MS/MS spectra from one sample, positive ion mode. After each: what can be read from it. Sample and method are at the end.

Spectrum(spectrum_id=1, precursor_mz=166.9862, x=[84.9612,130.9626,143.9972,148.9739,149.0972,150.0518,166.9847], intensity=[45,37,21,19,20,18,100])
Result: Likely inorganic or metal-containing ion. RT = 67 s

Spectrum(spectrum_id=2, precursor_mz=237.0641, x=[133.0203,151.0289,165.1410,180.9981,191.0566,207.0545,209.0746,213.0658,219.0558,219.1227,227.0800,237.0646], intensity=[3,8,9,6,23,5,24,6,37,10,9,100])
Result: Tentative composition C14H9N2O2+. This scan alone may not settle the call. RT = 54 s

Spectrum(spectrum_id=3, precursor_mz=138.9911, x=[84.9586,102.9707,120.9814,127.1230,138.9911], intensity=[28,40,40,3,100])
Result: Probably not a sample metabolite as such: calcium adduct ion, CaCH7O5+. RT = 61 s

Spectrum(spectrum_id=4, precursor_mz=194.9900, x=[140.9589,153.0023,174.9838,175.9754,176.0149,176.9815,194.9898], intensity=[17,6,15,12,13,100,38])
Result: Likely inorganic or metal-containing ion. RT = 72 s

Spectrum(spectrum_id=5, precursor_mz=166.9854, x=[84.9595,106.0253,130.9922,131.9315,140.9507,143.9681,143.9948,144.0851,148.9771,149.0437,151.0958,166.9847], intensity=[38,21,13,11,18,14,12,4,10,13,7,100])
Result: Likely inorganic or metal-containing ion. This scan alone may not settle the call. RT = 68 s

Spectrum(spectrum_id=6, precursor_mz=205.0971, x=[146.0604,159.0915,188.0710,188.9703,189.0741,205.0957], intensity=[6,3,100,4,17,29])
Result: [M+H]+ of C11H12N2O2, probably Tryptophan, NC(Cc1c[nH]c2ccccc12)C(=O)O. RT = 67 s.
Peaks:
- m/z 205.0957 C11H13N2O2+ precursor
- m/z 188.0710 C11H10NO2+ (loss of NH3)
- m/z 146.0604 C9H8NO+ (loss of C2H5NO)
Possible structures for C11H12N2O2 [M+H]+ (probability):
- Tryptophan, NC(Cc1c[nH]c2ccccc12)C(=O)O 0.77
- none of these 0.23

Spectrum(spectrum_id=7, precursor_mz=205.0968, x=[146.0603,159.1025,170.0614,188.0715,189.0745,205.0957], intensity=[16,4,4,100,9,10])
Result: [M+H]+ of C11H12N2O2, probably Tryptophan, NC(Cc1c[nH]c2ccccc12)C(=O)O. RT = 65 s.
Peaks:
- m/z 205.0957 C11H13N2O2+ precursor
- m/z 188.0715 C11H10NO2+ (loss of NH3)
- m/z 146.0603 C9H8NO+ (loss of C2H5NO)
Possible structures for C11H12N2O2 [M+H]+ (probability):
- Tryptophan, NC(Cc1c[nH]c2ccccc12)C(=O)O 0.80
- none of these 0.20

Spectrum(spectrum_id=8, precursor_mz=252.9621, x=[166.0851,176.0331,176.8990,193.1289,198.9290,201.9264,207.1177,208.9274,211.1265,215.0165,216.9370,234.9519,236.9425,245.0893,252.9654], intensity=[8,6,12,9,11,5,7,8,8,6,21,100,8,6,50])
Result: Likely inorganic or metal-containing ion. RT = 58 s

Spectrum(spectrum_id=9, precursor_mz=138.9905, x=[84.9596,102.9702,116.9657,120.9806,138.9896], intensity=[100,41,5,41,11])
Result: Probably not a sample metabolite as such: calcium adduct ion, CaCH7O5+. RT = 63 s

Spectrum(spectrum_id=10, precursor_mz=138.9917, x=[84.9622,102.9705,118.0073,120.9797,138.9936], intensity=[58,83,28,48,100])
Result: Probably not a sample metabolite as such: calcium adduct ion, CaCH7O5+. RT = 53 s

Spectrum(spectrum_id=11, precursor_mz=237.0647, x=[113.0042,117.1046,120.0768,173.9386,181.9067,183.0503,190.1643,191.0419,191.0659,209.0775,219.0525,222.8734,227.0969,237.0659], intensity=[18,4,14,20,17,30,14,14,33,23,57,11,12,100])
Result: Tentative composition C14H9N2O2+. This scan alone may not settle the call. Some main peaks are unassigned, so the spectrum may be mixed. RT = 57 s

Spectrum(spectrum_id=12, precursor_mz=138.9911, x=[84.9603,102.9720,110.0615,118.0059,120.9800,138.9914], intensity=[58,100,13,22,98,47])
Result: Probably not a sample metabolite as such: calcium adduct ion, CaCH7O5+. RT = 54 s

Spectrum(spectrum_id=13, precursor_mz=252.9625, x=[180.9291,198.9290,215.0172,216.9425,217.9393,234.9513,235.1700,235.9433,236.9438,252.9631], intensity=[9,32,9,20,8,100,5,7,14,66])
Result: Likely inorganic or metal-containing ion. RT = 53 s

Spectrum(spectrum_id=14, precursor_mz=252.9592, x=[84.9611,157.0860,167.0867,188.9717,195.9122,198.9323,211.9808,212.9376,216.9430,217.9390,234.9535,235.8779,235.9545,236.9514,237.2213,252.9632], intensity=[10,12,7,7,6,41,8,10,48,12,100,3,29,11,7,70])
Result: Likely inorganic or metal-containing ion. RT = 59 s

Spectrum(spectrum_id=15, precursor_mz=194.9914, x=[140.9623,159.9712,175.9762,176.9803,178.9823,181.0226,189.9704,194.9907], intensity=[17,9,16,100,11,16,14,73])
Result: Likely inorganic or metal-containing ion. RT = 66 s

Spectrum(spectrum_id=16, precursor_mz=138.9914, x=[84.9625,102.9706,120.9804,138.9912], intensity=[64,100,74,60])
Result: Probably not a sample metabolite as such: calcium adduct ion, CaCH7O5+. RT = 59 s

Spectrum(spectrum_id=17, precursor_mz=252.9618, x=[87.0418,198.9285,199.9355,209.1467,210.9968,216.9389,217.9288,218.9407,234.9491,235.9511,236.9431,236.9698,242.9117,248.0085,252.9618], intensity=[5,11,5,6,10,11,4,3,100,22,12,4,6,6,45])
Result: Likely inorganic or metal-containing ion. RT = 56 s

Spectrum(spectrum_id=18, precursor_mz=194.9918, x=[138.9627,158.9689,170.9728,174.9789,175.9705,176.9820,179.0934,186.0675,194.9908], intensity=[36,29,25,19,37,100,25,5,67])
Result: Tentative composition C6H4NaO6+. This scan alone may not settle the call. RT = 70 s

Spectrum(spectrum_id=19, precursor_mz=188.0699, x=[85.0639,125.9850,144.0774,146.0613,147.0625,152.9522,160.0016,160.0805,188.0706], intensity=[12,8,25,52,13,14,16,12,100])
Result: The ion is C11H10NO2+. RT = 65 s

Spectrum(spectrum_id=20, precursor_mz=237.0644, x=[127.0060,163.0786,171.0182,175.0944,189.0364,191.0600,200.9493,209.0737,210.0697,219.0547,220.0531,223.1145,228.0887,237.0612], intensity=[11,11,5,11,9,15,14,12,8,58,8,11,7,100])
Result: Mass differences fit H2O to 219.0547, CH2O2 to 191.0600. No confident formula. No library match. RT = 55 s

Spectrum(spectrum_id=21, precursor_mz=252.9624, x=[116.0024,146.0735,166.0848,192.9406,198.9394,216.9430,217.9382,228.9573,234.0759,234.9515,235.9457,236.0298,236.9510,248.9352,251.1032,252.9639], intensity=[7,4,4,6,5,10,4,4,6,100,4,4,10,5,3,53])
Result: Likely inorganic or metal-containing ion. RT = 71 s

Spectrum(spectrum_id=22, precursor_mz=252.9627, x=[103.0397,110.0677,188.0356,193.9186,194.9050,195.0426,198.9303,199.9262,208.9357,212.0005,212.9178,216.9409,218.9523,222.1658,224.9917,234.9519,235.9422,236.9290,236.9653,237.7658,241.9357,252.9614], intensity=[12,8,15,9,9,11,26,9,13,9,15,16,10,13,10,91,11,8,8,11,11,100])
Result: Likely inorganic or metal-containing ion. This scan alone may not settle the call. RT = 56 s

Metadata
Organism or sample type: Homo sapiens
MS platform: maXis
Study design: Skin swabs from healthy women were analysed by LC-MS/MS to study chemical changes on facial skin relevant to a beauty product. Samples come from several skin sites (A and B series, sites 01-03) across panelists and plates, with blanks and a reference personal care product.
Method: C18 reverse phase, ESI positive, maXis
Extract: ethanol-water 1:1
Clinical group: healthy
Material: facial skin swab
Dataset: Shiseido skin samples
